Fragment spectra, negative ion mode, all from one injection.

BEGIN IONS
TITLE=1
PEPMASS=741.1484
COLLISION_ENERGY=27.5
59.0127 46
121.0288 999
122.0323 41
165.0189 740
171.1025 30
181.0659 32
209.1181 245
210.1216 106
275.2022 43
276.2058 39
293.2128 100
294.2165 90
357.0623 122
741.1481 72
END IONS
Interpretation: Best ion formula, uncertain: C38H29O16-.

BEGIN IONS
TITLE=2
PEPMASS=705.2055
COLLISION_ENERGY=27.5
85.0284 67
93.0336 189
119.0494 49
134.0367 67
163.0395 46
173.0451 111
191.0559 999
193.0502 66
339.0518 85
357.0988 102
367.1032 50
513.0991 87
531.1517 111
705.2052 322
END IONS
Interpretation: C33H37O17-; most likely C33H38O17 as [M-H]-. No structure assigned.
Peak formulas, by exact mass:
  163.0395 = C9H7O3-
  173.0451 = C7H9O5-
  191.0559 = C7H11O6-
  193.0502 = C10H9O4-
  339.0518 = C18H11O7-
  357.0988 = C19H17O7-
  367.1032 = C17H19O9-
  531.1517 = C26H27O12- (loss of C7H10O5)
  705.2052 = precursor

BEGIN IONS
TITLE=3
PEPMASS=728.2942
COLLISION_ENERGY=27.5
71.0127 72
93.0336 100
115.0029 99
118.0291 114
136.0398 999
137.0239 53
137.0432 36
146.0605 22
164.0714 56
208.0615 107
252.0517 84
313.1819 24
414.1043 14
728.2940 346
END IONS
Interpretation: No confident match or formula.

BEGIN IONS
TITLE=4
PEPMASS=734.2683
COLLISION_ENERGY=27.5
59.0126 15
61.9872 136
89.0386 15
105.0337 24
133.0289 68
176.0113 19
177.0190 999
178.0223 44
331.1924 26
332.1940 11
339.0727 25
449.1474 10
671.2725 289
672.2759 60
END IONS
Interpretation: Unassigned.

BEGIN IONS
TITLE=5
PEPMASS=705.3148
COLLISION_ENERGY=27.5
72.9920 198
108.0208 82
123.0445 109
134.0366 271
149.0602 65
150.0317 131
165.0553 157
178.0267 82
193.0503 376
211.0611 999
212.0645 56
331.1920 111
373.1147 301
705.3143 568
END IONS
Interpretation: C36H49O14-; most likely C36H50O14 as [M-H]-. No structure assigned.
Peak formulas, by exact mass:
  123.0445 = C7H7O2-
  149.0602 = C9H9O2-
  150.0317 = C8H6O3-•
  165.0553 = C9H9O3-
  193.0503 = C10H9O4-
  211.0611 = C10H11O5-
  331.1920 = C20H27O4-
  373.1147 = C16H21O10-
  705.3143 = precursor

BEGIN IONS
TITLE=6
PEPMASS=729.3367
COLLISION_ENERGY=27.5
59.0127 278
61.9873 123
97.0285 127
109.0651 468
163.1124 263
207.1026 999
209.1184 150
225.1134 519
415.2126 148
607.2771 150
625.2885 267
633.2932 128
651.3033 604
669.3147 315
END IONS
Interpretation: Best ion formula, uncertain: C35H53O16-.
Peak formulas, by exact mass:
  163.1124 = C11H15O-
  207.1026 = C12H15O3-
  209.1184 = C12H17O3-
  225.1134 = C12H17O4-
  415.2126 = C24H31O6-
  607.2771 = C31H43O12- (loss of C4H10O4)
  625.2885 = C31H45O13- (loss of C4H8O3)
  633.2932 = C33H45O12- (loss of C2H8O4)
  651.3033 = C33H47O13- (loss of C2H6O3)
  669.3147 = C33H49O14- (loss of C2H4O2)

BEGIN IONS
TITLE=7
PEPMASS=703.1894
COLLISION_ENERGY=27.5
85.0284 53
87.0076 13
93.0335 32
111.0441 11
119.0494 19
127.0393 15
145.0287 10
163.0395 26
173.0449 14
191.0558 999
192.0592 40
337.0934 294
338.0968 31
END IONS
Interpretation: Ranked ion formulas (unconfirmed): C34H31N4O13- (score 0.08, explains 100%).

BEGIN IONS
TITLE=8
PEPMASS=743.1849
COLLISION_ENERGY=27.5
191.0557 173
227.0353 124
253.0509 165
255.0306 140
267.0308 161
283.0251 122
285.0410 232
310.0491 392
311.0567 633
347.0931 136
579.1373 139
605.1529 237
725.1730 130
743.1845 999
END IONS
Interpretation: Ranked ion formulas (unconfirmed): C36H31N4O14- (score 0.20, explains 100%).

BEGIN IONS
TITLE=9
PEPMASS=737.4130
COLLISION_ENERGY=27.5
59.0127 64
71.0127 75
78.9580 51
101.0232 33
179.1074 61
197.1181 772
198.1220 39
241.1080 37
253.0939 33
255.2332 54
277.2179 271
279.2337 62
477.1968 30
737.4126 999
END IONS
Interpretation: C39H61O13-; most likely C39H62O13 as [M-H]-. No structure assigned.
Peak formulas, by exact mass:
  179.1074 = C11H15O2-
  197.1181 = C11H17O3-
  241.1080 = C12H17O5-
  253.0939 = C9H17O8-
  255.2332 = C16H31O2-
  277.2179 = C18H29O2-
  279.2337 = C18H31O2-
  737.4126 = precursor

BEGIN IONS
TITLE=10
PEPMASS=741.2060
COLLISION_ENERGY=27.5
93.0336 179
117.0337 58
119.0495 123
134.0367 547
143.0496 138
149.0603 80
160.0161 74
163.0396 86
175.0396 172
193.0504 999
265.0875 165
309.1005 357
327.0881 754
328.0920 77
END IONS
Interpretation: Ranked ion formulas (unconfirmed): C27H42N4O16PS- (score 0.15, explains 100%).

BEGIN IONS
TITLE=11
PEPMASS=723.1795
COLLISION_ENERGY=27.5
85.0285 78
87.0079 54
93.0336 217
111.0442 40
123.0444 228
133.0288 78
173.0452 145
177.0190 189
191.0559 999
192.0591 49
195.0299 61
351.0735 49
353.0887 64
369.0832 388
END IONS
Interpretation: Tentatively O=C(C=Cc1ccc(OC(C(=O)OC2CC(O)(C(=O)O)CC(O)C2O)C(O)c2ccc(O)c(O)c2)c(O)c1)OC1CC(O)(C(=O)O)CC(O)C1O or a related isomer (C32H36O19, [M-H]-).
Peak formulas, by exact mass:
  173.0452 = C7H9O5-
  177.0190 = C9H5O4-
  191.0559 = C7H11O6-
  195.0299 = C9H7O5-
  351.0735 = C16H15O9-
  353.0887 = C16H17O9-
  369.0832 = C16H17O10-
Candidates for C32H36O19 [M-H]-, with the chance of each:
  O=C(C=Cc1ccc(OC(C(=O)OC2CC(O)(C(=O)O)CC(O)C2O)C(O)c2ccc(O)c(O)c2)c(O)c1)OC1CC(O)(C(=O)O)CC(O)C1O, p=24%
  none of these, p=76%

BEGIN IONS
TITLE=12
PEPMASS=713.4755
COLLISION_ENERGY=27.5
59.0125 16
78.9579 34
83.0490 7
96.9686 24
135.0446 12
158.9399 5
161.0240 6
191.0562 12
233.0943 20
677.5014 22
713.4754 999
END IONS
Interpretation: Best ion formula, uncertain: C39H70O9P-.

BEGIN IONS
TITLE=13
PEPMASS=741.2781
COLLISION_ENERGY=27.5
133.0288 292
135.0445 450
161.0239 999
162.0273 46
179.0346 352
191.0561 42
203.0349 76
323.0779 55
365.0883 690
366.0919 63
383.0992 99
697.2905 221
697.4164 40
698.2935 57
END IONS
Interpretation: Ranked ion formulas (unconfirmed): C39H41N4O11- (score 0.09, explains 87%). Mass differences fit CO2 to 697.2905.

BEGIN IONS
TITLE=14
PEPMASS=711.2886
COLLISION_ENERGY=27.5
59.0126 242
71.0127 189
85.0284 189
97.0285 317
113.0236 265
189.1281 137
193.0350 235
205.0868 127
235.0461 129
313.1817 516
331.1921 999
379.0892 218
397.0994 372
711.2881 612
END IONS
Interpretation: Best ion formula, uncertain: C34H47O16-.
Peak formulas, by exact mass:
  189.1281 = C13H17O-
  193.0350 = C6H9O7-
  205.0868 = C12H13O3-
  235.0461 = C8H11O8-
  313.1817 = C20H25O3-
  331.1921 = C20H27O4-
  379.0892 = C14H19O12-
  397.0994 = C14H21O13-
  711.2881 = precursor

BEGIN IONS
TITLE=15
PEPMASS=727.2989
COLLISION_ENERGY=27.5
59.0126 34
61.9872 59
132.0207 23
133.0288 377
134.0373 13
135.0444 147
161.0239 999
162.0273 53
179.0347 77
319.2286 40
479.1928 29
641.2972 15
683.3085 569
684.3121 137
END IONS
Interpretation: Ranked ion formulas (unconfirmed): C39H43N4O10- (score 0.08, explains 83%). Mass differences fit CO2 to 683.3085.

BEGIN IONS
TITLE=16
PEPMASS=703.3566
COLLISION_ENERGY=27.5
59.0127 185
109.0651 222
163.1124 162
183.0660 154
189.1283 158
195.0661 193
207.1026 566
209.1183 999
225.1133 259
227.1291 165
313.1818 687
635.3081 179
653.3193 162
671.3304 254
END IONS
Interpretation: Best ion formula, uncertain: C34H55O15-.
Peak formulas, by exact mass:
  163.1124 = C11H15O-
  183.0660 = C9H11O4-
  189.1283 = C13H17O-
  195.0661 = C10H11O4-
  207.1026 = C12H15O3-
  209.1183 = C12H17O3-
  225.1133 = C12H17O4-
  227.1291 = C12H19O4-
  313.1818 = C20H25O3-
  635.3081 = C33H47O12- (loss of CH8O3)
  653.3193 = C33H49O13- (loss of CH6O2)
  671.3304 = C33H51O14- (loss of CH4O)

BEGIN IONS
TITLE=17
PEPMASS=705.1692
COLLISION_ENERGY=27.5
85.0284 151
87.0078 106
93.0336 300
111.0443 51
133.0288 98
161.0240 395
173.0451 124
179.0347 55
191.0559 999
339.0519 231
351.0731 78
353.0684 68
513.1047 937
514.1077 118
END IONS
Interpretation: Best ion formula, uncertain: C32H33O18-.
Peak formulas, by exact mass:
  161.0240 = C9H5O3-
  173.0451 = C7H9O5-
  179.0347 = C9H7O4-
  191.0559 = C7H11O6-
  339.0519 = C18H11O7-
  351.0731 = C16H15O9-
  353.0684 = C19H13O7-
  513.1047 = C25H21O12- (loss of C7H12O6)

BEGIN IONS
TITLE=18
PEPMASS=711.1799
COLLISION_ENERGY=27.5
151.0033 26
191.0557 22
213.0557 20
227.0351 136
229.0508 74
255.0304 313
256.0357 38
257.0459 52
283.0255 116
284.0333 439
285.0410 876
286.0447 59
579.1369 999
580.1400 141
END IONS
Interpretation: C31H35O19-; most likely C31H36O19 as [M-H]-. No structure assigned.
Peak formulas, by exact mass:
  227.0351 = C13H7O4-
  229.0508 = C13H9O4-
  257.0459 = C14H9O5-
  284.0333 = C15H8O6-•
  285.0410 = C15H9O6-
  579.1369 = C26H27O15- (loss of C5H8O4)
Candidates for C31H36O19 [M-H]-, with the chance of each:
  O=c1c(OC2(C3OC(CO)C(O)C(O)C3O)OCC(O)C(O)C2O)c(-c2ccc(O)cc2)oc2cc(OC3OCC(O)C(O)C3O)cc(O)c12, p=9%
  O=c1c(OC2OC(CO)C(O)C(O)C2OC2OCC(O)(CO)C2O)c(-c2ccc(O)cc2)oc2cc(OC3OCC(O)C(O)C3O)cc(O)c12 (in silico), p=7%
  O=c1c(OC2OC(COC3OCC(O)(CO)C3O)C(O)C(O)C2O)c(-c2ccc(O)cc2)oc2cc(OC3OCC(O)C(O)C3O)cc(O)c12 (in silico), p=5%
  none of these, p=79%

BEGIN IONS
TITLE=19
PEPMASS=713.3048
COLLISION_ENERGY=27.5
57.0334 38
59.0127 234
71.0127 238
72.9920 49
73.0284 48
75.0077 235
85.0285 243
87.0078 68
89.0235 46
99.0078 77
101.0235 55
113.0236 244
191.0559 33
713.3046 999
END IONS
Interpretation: Ranked ion formulas (unconfirmed): C35H45N4O12- (score 0.13, explains 96%).

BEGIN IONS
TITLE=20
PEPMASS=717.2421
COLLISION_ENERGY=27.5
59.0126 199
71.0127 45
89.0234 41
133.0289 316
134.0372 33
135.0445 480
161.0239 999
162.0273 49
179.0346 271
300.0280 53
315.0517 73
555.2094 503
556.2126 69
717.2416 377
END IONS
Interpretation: Ranked ion formulas (unconfirmed): C36H37N4O12- (score 0.09, explains 92%).

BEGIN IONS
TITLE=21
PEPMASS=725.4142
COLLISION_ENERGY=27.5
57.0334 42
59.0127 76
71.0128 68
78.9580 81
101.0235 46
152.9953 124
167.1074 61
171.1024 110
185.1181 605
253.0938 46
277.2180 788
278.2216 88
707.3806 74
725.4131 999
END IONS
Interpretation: Ranked ion formulas (unconfirmed): C39H57N4O9- (score 0.10, explains 86%).

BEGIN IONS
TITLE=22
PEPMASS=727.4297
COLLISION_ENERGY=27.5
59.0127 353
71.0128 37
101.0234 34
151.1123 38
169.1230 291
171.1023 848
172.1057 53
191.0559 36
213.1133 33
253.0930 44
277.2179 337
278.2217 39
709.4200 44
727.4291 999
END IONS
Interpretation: C38H63O13-; most likely C38H64O13 as [M-H]-. No structure assigned.
Peak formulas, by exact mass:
  151.1123 = C10H15O-
  169.1230 = C10H17O2-
  171.1023 = C9H15O3-
  191.0559 = C7H11O6-
  253.0930 = C9H17O8-
  277.2179 = C18H29O2-
  709.4200 = C38H61O12- (loss of H2O)
  727.4291 = precursor

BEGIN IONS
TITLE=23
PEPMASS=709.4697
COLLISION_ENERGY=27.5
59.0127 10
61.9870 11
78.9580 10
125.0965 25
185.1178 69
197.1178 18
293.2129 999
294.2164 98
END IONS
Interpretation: Best ion formula, uncertain: C43H65O8-.
Peak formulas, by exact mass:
  185.1178 = C10H17O3-
  293.2129 = C18H29O3-

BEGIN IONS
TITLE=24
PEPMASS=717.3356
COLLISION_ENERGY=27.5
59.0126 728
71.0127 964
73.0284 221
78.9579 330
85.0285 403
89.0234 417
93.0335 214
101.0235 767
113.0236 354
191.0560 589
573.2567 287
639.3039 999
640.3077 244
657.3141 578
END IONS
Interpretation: Best ion formula, uncertain: C35H49N4O12-.
Peak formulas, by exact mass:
  93.0335 = C4H3N3-•
  113.0236 = C3H3N3O2-•
  191.0560 = C7H11O6-
  573.2567 = C28H37N4O9- (loss of C7H12O3)
  639.3039 = C33H43N4O9- (loss of C2H6O3)
  657.3141 = C33H45N4O10- (loss of C2H4O2)

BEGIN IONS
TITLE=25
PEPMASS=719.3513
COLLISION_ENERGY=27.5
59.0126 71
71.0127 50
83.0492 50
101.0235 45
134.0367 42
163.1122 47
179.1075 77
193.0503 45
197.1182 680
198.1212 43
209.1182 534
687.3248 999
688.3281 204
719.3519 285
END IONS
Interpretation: Best ion formula, uncertain: C34H55O16-.
Peak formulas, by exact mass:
  179.1075 = C11H15O2-
  193.0503 = C10H9O4-
  197.1182 = C11H17O3-
  209.1182 = C12H17O3-
  687.3248 = C33H51O15- (loss of CH4O)
  719.3519 = precursor

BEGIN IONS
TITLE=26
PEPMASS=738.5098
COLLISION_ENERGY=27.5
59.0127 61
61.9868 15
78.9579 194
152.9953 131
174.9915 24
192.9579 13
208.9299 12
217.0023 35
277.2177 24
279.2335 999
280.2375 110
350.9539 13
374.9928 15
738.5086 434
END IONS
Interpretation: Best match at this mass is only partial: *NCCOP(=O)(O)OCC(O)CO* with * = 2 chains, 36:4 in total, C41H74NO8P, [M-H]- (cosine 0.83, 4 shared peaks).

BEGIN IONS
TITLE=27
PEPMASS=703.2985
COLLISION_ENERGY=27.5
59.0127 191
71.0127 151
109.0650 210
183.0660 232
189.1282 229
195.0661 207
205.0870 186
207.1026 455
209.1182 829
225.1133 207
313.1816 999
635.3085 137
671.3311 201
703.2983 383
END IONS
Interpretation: Best ion formula, uncertain: C36H47O14-.
Peak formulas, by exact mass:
  183.0660 = C9H11O4-
  189.1282 = C13H17O-
  195.0661 = C10H11O4-
  205.0870 = C12H13O3-
  207.1026 = C12H15O3-
  209.1182 = C12H17O3-
  225.1133 = C12H17O4-
  313.1816 = C20H25O3-
  703.2983 = precursor

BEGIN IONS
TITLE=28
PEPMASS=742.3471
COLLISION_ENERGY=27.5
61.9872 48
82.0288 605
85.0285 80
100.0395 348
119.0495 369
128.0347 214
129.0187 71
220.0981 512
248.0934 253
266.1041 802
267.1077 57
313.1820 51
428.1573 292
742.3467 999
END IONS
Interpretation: Unassigned.

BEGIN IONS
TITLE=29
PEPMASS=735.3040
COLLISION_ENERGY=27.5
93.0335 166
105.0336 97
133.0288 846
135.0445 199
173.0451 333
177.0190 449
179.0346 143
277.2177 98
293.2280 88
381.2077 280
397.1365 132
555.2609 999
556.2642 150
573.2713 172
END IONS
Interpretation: C40H47O13-; most likely C40H48O13 as [M-H]-. No structure assigned.
Peak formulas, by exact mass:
  133.0288 = C8H5O2-
  135.0445 = C8H7O2-
  173.0451 = C7H9O5-
  177.0190 = C9H5O4-
  179.0346 = C9H7O4-
  277.2177 = C18H29O2-
  293.2280 = C22H29-
  381.2077 = C24H29O4-
  397.1365 = C15H25O12-
  555.2609 = C31H39O9- (loss of C9H8O4)
  573.2713 = C31H41O10- (loss of C9H6O3)

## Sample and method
Species named by the depositors: Solidago canadensis
MS platform: Q Exactive
Title: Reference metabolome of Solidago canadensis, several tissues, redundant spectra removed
